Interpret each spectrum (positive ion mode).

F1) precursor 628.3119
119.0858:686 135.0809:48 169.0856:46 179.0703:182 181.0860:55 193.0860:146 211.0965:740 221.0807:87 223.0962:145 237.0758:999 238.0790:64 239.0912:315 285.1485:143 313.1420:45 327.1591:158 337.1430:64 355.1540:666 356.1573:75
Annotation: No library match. No confident formula. Fragments with one fitting formula: 119.0858 C9H11+. Elutes at 332 s.

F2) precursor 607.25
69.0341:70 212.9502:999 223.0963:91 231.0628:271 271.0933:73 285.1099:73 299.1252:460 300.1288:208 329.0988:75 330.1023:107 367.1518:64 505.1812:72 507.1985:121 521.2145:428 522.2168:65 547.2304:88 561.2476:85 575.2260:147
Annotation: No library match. No confident formula. Fragments with one fitting formula: 69.0341 C4H5O+. Elutes at 332 s.

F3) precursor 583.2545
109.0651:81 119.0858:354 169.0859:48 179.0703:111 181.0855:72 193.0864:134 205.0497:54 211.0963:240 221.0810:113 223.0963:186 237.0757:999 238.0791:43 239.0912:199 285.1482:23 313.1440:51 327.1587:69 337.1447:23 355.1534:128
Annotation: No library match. No confident formula. Fragments with one fitting formula: 119.0858 C9H11+, 109.0651 C7H9O+. Elutes at 333 s.

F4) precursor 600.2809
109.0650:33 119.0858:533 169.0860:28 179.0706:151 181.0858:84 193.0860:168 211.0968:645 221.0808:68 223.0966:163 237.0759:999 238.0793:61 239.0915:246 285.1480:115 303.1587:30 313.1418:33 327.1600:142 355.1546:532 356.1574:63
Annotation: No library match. No confident formula. Fragments with one fitting formula: 119.0858 C9H11+. Elutes at 333 s.

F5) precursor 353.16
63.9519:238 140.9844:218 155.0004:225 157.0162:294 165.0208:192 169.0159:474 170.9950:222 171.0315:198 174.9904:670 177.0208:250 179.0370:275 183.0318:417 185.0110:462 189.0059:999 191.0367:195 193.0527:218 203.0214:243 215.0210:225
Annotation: Likely metal adduct ion. (p = 0.55). Elutes at 343 s.

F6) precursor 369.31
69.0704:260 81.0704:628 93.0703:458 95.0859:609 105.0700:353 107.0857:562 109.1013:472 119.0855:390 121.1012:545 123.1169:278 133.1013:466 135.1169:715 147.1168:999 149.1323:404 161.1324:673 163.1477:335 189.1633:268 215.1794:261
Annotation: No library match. No confident formula. Fragments with one fitting formula: 161.1324 C12H17+, 149.1323 C11H17+, 147.1168 C11H15+, 135.1169 C10H15+, 133.1013 C10H13+, 123.1169 C9H15+, 121.1012 C9H13+, 119.0855 C9H11+, 109.1013 C8H13+, 107.0857 C8H11+, 105.0700 C8H9+, 95.0859 C7H11+, 93.0703 C7H9+, 81.0704 C6H9+, 69.0704 C5H9+. Elutes at 336 s.

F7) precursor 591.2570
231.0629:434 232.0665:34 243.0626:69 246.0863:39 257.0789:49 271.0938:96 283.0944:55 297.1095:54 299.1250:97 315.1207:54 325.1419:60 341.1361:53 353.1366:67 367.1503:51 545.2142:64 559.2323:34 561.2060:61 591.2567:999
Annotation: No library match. No confident formula. Elutes at 342 s.

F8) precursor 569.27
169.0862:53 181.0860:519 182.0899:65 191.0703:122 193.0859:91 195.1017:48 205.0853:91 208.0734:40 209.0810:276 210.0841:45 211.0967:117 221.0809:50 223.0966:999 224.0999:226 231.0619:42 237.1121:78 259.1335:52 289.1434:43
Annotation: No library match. No confident formula. Elutes at 335 s.

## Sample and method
Species: Euphorbiaceae
Mass spectrometer: Q-Exactive Plus
Study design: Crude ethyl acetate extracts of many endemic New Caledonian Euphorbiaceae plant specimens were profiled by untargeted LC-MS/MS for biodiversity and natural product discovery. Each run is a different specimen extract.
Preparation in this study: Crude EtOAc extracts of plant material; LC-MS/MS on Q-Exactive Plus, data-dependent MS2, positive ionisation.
Extract: ethyl acetate
Setting: New Caledonia
Material: plant crude extract
Method: Q-Exactive Plus, ddMS2, positive mode
Data set: New Caledonian Euphorbiaceae part2
